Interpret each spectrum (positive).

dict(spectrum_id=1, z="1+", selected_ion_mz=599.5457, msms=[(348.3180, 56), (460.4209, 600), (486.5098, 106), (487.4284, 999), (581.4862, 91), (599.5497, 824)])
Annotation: Composition C35H67N8+; not identified further. This scan alone may not settle the call. Observed at 12.3 min.

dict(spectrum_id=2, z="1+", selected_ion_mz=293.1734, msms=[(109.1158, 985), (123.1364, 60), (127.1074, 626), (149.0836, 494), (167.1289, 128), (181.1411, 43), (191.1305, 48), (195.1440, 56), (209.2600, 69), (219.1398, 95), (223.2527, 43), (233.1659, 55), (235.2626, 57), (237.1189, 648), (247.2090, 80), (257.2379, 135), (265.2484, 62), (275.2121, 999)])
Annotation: Composition C17H25O4+; not identified further. This scan alone may not settle the call. Some main peaks are unassigned, so the spectrum may be mixed. Observed at 12.2 min.

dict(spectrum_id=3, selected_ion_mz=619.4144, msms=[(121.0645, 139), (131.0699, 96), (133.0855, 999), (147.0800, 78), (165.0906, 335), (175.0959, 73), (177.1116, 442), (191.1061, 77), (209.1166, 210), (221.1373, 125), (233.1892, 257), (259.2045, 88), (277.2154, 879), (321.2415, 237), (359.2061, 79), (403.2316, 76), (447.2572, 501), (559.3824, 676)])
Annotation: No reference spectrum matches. Candidate ion formulas, none certain: C31H59N2O10+ (score 0.20, explains 100%). Fragments with one fitting formula: 133.0855 C6H13O3+, 131.0699 C6H11O3+, 121.0645 C8H9O+. Often a marker: 133.0855 (polyethylene glycol unit); isomers are possible. Observed at 12.3 min.

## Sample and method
Organism or sample type: Homo sapiens
Mass spectrometer: LTQ Orbitrap Velos
Sample metadata: method: lipidomics, positive mode, HSS T3 column, LTQ Orbitrap Velos; treatment: icMERS-CoV infection; material: primary human microvascular endothelial cells; time: 24 h; extract: MPLEx chloroform phase (lipids)
Study: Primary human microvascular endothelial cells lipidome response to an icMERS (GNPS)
Tags: omics, lipidomics, MERS-CoV
MassIVE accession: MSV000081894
